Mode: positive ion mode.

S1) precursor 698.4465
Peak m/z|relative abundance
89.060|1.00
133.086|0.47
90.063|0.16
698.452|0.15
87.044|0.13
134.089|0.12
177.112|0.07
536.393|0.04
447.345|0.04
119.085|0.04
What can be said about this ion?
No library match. Formula candidates: C37H64NO11+ (score 0.40, explains 73%). Small ions: 89.060 C4H9O2+, 87.044 C4H7O2+. Elutes at 223 s.

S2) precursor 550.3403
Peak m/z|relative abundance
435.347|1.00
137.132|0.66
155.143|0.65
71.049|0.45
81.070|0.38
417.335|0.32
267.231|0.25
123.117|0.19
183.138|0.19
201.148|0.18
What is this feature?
C27H52NO8S+; most likely C27H48O8S as [M+NH4]+. No structure assigned. (p = 0.88). Elutes at 234 s.

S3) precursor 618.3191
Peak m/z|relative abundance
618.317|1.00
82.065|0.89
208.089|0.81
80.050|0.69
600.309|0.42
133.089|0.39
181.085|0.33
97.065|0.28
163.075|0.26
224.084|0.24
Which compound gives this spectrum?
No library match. Formula candidates: C33H49NO8P+ (score 0.66, explains 100%); C40H44NO5+ (score 0.25, explains 97%). If right, neutral C33H48NO8P, [M+H]+. Mass differences fit H2O to 600.309. Small ions: 97.065 C6H9O+, 82.065 C5H8N+, 80.050 C5H6N+. Elutes at 254 s.

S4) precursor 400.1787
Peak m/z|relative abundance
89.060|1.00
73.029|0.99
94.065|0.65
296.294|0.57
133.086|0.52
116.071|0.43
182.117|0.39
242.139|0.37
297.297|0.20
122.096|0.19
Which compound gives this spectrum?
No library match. Formula candidates: C19H30NO6S+ (score 0.61, explains 83%). If right, neutral C19H29NO6S, [M+H]+. Small ions: 122.096 C8H12N+, 116.071 C5H10NO2+, 94.065 C6H8N+, 89.060 C4H9O2+, 73.029 C3H5O2+. Elutes at 256 s.

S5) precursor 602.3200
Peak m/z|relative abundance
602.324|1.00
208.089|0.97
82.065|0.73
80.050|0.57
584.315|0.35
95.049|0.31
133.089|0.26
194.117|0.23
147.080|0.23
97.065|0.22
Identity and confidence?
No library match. No confident formula. Small ions: 97.065 C6H9O+, 95.049 C6H7O+, 82.065 C5H8N+, 80.050 C5H6N+. Elutes at 261 s.

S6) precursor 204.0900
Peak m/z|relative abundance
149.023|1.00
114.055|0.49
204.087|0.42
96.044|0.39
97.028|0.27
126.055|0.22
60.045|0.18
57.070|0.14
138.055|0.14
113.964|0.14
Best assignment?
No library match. No confident formula. Small ions: 138.055 C7H8NO2+, 96.044 C5H6NO+, 60.045 C2H6NO+, 57.070 C4H9+. Elutes at 281 s.

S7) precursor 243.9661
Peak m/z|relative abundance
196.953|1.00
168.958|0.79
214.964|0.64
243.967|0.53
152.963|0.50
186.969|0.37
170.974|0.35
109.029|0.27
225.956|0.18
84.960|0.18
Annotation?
Reads as inorganic or metal-containing ion. (p = 0.80). Elutes at 542 s.

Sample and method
Source given for the study: environmental samples
Acquired on: Q Exactive
Study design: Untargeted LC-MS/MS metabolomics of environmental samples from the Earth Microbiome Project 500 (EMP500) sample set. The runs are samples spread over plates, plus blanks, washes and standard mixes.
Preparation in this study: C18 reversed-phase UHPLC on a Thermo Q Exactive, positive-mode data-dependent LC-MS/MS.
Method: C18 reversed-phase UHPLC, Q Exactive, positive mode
Project: EMP 500 Metabolomics
